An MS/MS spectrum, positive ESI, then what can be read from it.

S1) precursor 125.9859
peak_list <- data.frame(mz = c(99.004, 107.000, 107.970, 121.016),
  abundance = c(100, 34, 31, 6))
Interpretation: Reads as inorganic or metal-containing ion. A better scan would help confirm this. Confidence 0.59. Retention 163 s.

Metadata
Acquired on: maXis
Study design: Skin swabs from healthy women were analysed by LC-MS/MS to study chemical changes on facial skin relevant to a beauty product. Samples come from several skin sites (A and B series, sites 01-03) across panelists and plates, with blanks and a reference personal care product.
Method: C18 reverse phase, ESI positive, maXis
Run type: blank
Study: Shiseido skin samples
Repository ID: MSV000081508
